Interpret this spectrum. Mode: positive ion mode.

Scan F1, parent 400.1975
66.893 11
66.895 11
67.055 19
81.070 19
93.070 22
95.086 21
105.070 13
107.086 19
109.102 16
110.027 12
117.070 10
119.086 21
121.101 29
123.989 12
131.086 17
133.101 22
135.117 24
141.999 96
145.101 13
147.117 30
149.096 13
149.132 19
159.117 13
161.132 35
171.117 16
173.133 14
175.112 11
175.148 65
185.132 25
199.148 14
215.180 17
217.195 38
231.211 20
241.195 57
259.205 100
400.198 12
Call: Small ions: 173.133 C13H17+, 161.132 C12H17+, 159.117 C12H15+, 147.117 C11H15+, 145.101 C11H13+, 135.117 C10H15+, 133.101 C10H13+, 131.086 C10H11+, 121.101 C9H13+, 119.086 C9H11+, 117.070 C9H9+, 109.102 C8H13+, 107.086 C8H11+, 105.070 C8H9+, 95.086 C7H11+, 93.070 C7H9+, 81.070 C6H9+, 67.055 C5H7+. Tentative formulas, best first: C19H30NO8+, score 0.37. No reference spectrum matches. tR 715 s.

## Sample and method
Study organism: Bathymodiolus antarcticus|1684310
Acquired on: Q Exactive
Preparation in this study: Gill filament tissue extracts analysed by UPLC-MS/MS on a Q Exactive.
Sample metadata: material: gill filament
Project: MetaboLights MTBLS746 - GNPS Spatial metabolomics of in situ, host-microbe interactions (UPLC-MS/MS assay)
